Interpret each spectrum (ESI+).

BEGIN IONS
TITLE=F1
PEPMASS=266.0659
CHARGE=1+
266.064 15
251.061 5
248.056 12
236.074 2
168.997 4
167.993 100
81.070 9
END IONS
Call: [M+H]+ of C13H15NOS2; a weak lead is 2-(1,3-benzothiazol-2-ylsulfanyl)cyclohexan-1-ol, OC1CCCCC1Sc1nc2ccccc2s1 or something close to it. Class: Benzothiazoles. RT 1401 s.
Peaks: 266.064 = C13H16NOS2+ (precursor); 248.056 = C13H14NS2+; 167.993 = C7H6NS2+; 81.070 = C6H9+
Structure candidates for C13H15NOS2 [M+H]+, most likely first: 2-(1,3-benzothiazol-2-ylsulfanyl)cyclohexan-1-ol, OC1CCCCC1Sc1nc2ccccc2s1 (0.46); none of these (0.54)

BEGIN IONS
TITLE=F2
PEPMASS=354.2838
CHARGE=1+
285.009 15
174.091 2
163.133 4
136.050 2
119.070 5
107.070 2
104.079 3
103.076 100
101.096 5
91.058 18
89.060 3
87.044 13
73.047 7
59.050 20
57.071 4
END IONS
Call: Ion C17H40NO6+, likely [M+NH4]+ of C17H36O6; structure open. Class: Organooxygen compounds. RT 1450 s.
Peaks: 163.133 = C8H19O3+; 119.070 = C5H11O3+; 103.076 = C5H11O2+; 101.096 = C6H13O+; 87.044 = C4H7O2+; 59.050 = C3H7O+; 57.071 = C4H9+
Structure candidates for C17H36O6 [M+NH4]+, most likely first: CCCCOCCOCCOCOCCOCCOCCCC (0.21); CCCCCCOCCOCCOCCOCCOCCOC (0.07); none of these (0.72)

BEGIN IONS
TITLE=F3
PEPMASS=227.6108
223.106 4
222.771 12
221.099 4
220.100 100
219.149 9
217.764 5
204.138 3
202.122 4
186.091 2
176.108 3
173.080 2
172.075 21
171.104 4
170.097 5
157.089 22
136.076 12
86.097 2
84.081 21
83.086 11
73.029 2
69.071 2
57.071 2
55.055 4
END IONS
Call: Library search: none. No confident formula. RT 1389 s.

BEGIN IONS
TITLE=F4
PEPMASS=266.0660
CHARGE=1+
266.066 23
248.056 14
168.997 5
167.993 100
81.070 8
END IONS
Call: [M+H]+ of C13H15NOS2; a weak lead is 2-(1,3-benzothiazol-2-ylsulfanyl)cyclohexan-1-ol, OC1CCCCC1Sc1nc2ccccc2s1 or something close to it. Class: Benzothiazoles. RT 1349 s.
Peaks: 266.066 = C13H16NOS2+ (precursor); 248.056 = C13H14NS2+; 167.993 = C7H6NS2+; 81.070 = C6H9+
Structure candidates for C13H15NOS2 [M+H]+, most likely first: 2-(1,3-benzothiazol-2-ylsulfanyl)cyclohexan-1-ol, OC1CCCCC1Sc1nc2ccccc2s1 (0.46); none of these (0.54)

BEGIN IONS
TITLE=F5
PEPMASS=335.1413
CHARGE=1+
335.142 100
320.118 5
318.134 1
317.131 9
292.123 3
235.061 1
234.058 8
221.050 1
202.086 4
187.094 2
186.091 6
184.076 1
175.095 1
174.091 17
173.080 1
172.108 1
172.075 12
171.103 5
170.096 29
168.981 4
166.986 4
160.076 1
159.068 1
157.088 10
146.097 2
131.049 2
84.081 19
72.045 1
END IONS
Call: [M+H]+ of C17H22N2O3S; a weak lead is 1-[5-(dimethylamino)naphthalen-1-yl]sulfonylpiperidin-3-ol, CN(C)c1cccc2c(S(=O)(=O)N3CCCC(O)C3)cccc12 or something close to it. Class: Naphthalenes. RT 1265 s.
Peaks: 335.142 = C17H23N2O3S+ (precursor); 320.118 = C16H20N2O3S+•; 317.131 = C17H21N2O2S+; 292.123 = C15H20N2O2S+•; 234.058 = C12H12NO2S+; 202.086 = C12H12NO2+; 186.091 = C12H12NO+; 174.091 = C11H12NO+; 172.075 = C11H10NO+; 170.096 = C12H12N+; 157.088 = C11H11N+•; 146.097 = C10H12N+; 131.049 = C9H7O+; 84.081 = C5H10N+
Structure candidates for C17H22N2O3S [M+H]+, most likely first: 1-[5-(dimethylamino)naphthalen-1-yl]sulfonylpiperidin-3-ol, CN(C)c1cccc2c(S(=O)(=O)N3CCCC(O)C3)cccc12 (0.41); 1-[5-(dimethylamino)naphthalen-1-yl]sulfonylpiperidin-4-ol, CN(C)c1cccc2c(S(=O)(=O)N3CCC(O)CC3)cccc12 (0.17); CN(C)c1cccc2c(S(=O)(=O)N3CCCC3CO)cccc12 (0.04); none of these (0.38)

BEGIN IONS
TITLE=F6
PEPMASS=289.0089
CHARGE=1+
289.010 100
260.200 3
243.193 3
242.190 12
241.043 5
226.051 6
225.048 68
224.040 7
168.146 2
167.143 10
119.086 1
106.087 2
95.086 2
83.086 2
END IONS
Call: Ion C13H9N2O2S2+, likely [M+H]+ of C13H8N2O2S2; structure open. RT 1491 s.
Peaks: 289.010 = C13H9N2O2S2+ (precursor); 241.043 = C13H9N2OS+; 225.048 = C13H9N2S+; 224.040 = C13H8N2S+•

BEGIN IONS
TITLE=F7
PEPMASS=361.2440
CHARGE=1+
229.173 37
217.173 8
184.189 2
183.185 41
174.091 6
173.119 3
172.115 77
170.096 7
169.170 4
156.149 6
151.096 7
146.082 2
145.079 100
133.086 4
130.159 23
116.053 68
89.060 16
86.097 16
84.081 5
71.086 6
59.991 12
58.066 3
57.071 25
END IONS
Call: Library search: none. No confident formula. Small ions: 156.149 C8H18N3+, 130.159 C8H20N+, 89.060 C4H9O2+, 86.097 C5H12N+, 71.086 C5H11+, 57.071 C4H9+. RT 1198 s.

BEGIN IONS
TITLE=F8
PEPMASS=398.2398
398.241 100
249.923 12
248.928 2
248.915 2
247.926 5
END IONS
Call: The ion is C21H33N3NaO3+. Another ion of the same compound would help confirm this. RT 1271 s.

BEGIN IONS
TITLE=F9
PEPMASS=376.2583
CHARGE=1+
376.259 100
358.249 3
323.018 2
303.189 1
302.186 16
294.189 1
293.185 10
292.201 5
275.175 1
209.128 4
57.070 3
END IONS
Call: [M+H]+ of C21H33N3O3, probably CC(C)(C)C(=O)Nc1cc(NC(=O)C(C)(C)C)cc(NC(=O)C(C)(C)C)c1. Class: Benzene and substituted derivatives. RT 1358 s.
Peaks: 376.259 = C21H34N3O3+ (precursor); 358.249 = C21H32N3O2+; 302.186 = C17H24N3O2+; 292.201 = C16H26N3O2+ from *Nc1cc(NC(=O)C(C)(C)C)cc(NC(=O)C(C)(C)C)c1; 209.128 = C11H17N2O2+; 57.070 = C4H9+ from *C(C)(C)C
Structure candidates for C21H33N3O3 [M+H]+, most likely first: CC(C)(C)C(=O)Nc1cc(NC(=O)C(C)(C)C)cc(NC(=O)C(C)(C)C)c1 (0.76); none of these (0.24)

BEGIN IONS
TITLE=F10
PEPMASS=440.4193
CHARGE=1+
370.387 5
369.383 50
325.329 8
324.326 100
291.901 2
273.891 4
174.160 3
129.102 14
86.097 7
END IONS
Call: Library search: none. Formula candidates: C26H54N3O2+, score 0.78. The first would be C26H53N3O2 as [M+H]+. Assuming C26H54N3O2+: assigned ions: 369.383 C23H49N2O+, 324.326 C21H42NO+, 129.102 C6H13N2O+, 86.097 C5H12N+. RT 1272 s.

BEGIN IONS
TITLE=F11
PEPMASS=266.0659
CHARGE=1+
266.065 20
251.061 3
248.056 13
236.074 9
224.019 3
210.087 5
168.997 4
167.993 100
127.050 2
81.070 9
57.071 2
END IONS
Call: [M+H]+ of C13H15NOS2; a weak lead is 2-(1,3-benzothiazol-2-ylsulfanyl)cyclohexan-1-ol, OC1CCCCC1Sc1nc2ccccc2s1 or something close to it. Class: Benzothiazoles. RT 1475 s.
Peaks: 266.065 = C13H16NOS2+ (precursor); 248.056 = C13H14NS2+; 167.993 = C7H6NS2+; 81.070 = C6H9+
Structure candidates for C13H15NOS2 [M+H]+, most likely first: 2-(1,3-benzothiazol-2-ylsulfanyl)cyclohexan-1-ol, OC1CCCCC1Sc1nc2ccccc2s1 (0.45); none of these (0.55)

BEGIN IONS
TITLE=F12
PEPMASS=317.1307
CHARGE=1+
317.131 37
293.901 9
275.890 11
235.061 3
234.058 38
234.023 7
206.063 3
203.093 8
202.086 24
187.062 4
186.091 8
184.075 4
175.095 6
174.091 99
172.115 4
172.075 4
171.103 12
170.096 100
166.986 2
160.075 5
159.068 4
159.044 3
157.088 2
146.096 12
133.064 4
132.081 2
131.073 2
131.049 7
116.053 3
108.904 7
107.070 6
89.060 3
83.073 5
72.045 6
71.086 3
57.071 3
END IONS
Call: Ion C17H21N2O2S+, likely [M+H]+ of C17H20N2O2S; structure open. Class: Naphthalenes. RT 1200 s.
Peaks: 317.131 = C17H21N2O2S+ (precursor); 234.058 = C12H12NO2S+; 202.086 = C12H12NO2+; 186.091 = C12H12NO+; 174.091 = C11H12NO+; 172.075 = C11H10NO+; 170.096 = C12H12N+; 160.075 = C10H10NO+; 146.096 = C10H12N+; 131.049 = C9H7O+; 72.045 = C3H6NO+

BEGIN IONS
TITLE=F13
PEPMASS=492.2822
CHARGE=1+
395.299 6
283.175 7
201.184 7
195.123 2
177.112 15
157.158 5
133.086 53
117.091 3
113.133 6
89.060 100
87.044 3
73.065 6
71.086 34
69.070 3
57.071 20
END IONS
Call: Tentatively CCCCCCCCOCCOCCOCCOCCOCCOCCOS(=O)(=O)O (C20H42O10S, [M+NH4]+). Class: Organic sulfuric acids and derivatives. RT 1172 s.
Peaks: 283.175 = C12H27O7+; 201.184 = C12H25O2+; 177.112 = C8H17O4+; 157.158 = C10H21O+; 133.086 = C6H13O3+; 113.133 = C8H17+; 89.060 = C4H9O2+; 73.065 = C4H9O+; 71.086 = C5H11+; 57.071 = C4H9+
Structure candidates for C20H42O10S [M+NH4]+, most likely first: CCCCCCCCOCCOCCOCCOCCOCCOCCOS(=O)(=O)O (0.52); none of these (0.48)

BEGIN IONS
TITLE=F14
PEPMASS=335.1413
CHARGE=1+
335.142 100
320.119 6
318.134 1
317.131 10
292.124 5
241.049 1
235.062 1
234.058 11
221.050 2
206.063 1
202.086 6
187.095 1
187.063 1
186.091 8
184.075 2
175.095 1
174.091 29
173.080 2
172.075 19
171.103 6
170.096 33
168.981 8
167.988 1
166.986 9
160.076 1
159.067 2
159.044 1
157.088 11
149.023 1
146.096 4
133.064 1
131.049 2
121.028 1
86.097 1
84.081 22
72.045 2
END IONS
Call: [M+H]+ of C17H22N2O3S; a weak lead is 1-[5-(dimethylamino)naphthalen-1-yl]sulfonylpiperidin-3-ol, CN(C)c1cccc2c(S(=O)(=O)N3CCCC(O)C3)cccc12 or something close to it. Class: Naphthalenes. RT 1193 s.
Peaks: 335.142 = C17H23N2O3S+ (precursor); 320.119 = C16H20N2O3S+•; 317.131 = C17H21N2O2S+; 292.124 = C15H20N2O2S+•; 234.058 = C12H12NO2S+; 202.086 = C12H12NO2+; 186.091 = C12H12NO+; 184.075 = C12H10NO+; 174.091 = C11H12NO+; 172.075 = C11H10NO+; 170.096 = C12H12N+; 160.076 = C10H10NO+; 157.088 = C11H11N+•; 146.096 = C10H12N+; 131.049 = C9H7O+; 121.028 = C7H5O2+; 84.081 = C5H10N+; 72.045 = C3H6NO+
Structure candidates for C17H22N2O3S [M+H]+, most likely first: 1-[5-(dimethylamino)naphthalen-1-yl]sulfonylpiperidin-3-ol, CN(C)c1cccc2c(S(=O)(=O)N3CCCC(O)C3)cccc12 (0.41); 1-[5-(dimethylamino)naphthalen-1-yl]sulfonylpiperidin-4-ol, CN(C)c1cccc2c(S(=O)(=O)N3CCC(O)CC3)cccc12 (0.17); CN(C)c1cccc2c(S(=O)(=O)N3CCCC3CO)cccc12 (0.04); none of these (0.38)

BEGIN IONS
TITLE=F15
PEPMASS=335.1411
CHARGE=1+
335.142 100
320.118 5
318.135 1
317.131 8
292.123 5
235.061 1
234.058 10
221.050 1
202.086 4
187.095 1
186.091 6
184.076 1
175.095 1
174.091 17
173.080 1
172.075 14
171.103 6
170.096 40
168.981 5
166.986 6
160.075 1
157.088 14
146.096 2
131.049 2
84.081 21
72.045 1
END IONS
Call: [M+H]+ of C17H22N2O3S; a weak lead is 1-[5-(dimethylamino)naphthalen-1-yl]sulfonylpiperidin-3-ol, CN(C)c1cccc2c(S(=O)(=O)N3CCCC(O)C3)cccc12 or something close to it. Class: Naphthalenes. RT 1291 s.
Peaks: 335.142 = C17H23N2O3S+ (precursor); 320.118 = C16H20N2O3S+•; 317.131 = C17H21N2O2S+; 292.123 = C15H20N2O2S+•; 234.058 = C12H12NO2S+; 202.086 = C12H12NO2+; 186.091 = C12H12NO+; 174.091 = C11H12NO+; 172.075 = C11H10NO+; 170.096 = C12H12N+; 157.088 = C11H11N+•; 146.096 = C10H12N+; 131.049 = C9H7O+; 84.081 = C5H10N+
Structure candidates for C17H22N2O3S [M+H]+, most likely first: 1-[5-(dimethylamino)naphthalen-1-yl]sulfonylpiperidin-3-ol, CN(C)c1cccc2c(S(=O)(=O)N3CCCC(O)C3)cccc12 (0.41); 1-[5-(dimethylamino)naphthalen-1-yl]sulfonylpiperidin-4-ol, CN(C)c1cccc2c(S(=O)(=O)N3CCC(O)CC3)cccc12 (0.17); CN(C)c1cccc2c(S(=O)(=O)N3CCCC3CO)cccc12 (0.04); none of these (0.38)

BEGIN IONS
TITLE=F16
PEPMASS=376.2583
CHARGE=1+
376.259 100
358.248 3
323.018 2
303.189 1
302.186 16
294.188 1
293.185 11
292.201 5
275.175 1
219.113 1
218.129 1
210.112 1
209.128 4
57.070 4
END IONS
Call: [M+H]+ of C21H33N3O3, probably CC(C)(C)C(=O)Nc1cc(NC(=O)C(C)(C)C)cc(NC(=O)C(C)(C)C)c1. Class: Benzene and substituted derivatives. RT 1258 s.
Peaks: 376.259 = C21H34N3O3+ (precursor); 302.186 = C17H24N3O2+; 293.185 = C16H25N2O3+; 292.201 = C16H26N3O2+ from *Nc1cc(NC(=O)C(C)(C)C)cc(NC(=O)C(C)(C)C)c1; 275.175 = C16H23N2O2+ from *c1cc(NC(=O)C(C)(C)C)cc(NC(=O)C(C)(C)C)c1; 209.128 = C11H17N2O2+; 57.070 = C4H9+ from *C(C)(C)C
Structure candidates for C21H33N3O3 [M+H]+, most likely first: CC(C)(C)C(=O)Nc1cc(NC(=O)C(C)(C)C)cc(NC(=O)C(C)(C)C)c1 (0.76); none of these (0.24)

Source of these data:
Source given for the study: environmental samples
Sample metadata: method: carboxylic derivatization
Title: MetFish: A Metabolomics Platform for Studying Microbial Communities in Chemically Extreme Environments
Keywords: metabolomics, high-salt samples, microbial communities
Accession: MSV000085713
